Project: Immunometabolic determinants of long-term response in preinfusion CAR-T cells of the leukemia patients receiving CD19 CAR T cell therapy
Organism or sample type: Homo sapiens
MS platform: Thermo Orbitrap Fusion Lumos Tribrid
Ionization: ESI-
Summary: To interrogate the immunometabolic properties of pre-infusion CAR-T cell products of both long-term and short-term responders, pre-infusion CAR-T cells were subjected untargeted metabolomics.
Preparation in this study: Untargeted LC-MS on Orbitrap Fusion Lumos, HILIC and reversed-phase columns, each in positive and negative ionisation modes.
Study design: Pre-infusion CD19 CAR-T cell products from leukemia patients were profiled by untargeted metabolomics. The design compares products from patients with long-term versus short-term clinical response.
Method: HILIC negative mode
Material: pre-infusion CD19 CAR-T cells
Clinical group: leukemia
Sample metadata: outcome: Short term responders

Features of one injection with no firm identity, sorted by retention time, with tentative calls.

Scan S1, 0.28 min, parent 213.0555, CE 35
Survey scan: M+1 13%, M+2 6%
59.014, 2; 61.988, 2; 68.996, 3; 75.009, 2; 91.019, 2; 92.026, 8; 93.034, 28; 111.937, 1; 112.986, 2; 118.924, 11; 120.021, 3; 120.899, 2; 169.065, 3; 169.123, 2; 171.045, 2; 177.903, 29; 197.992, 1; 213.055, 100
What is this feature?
Ion C13H9O3-, likely [M-H]- of C13H10O3; structure open.

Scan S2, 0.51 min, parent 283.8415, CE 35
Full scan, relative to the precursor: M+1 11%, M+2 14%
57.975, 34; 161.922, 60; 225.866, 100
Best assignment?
Reads as inorganic or metal-containing ion. (p = 0.80)

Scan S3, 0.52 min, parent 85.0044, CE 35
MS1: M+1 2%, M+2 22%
50.715, 1; 53.223, 1; 57.993, 7 [CNO2- (HCN lost)]; 68.001, 2 [C2N2O-•]; 75.452, 1; 85.004, 100 [C2HN2O2- precursor]
Which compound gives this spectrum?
Ion C2HN2O2-, likely [M-H]- of C2H2N2O2; structure open. (p = 0.99).
Ranked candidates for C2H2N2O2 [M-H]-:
  1-cyano-N-hydroxyformamide, N#CC(=O)NO, p=0.50
  Furoxan, [O-][n+]1ccno1, p=0.07
  other, p=0.43
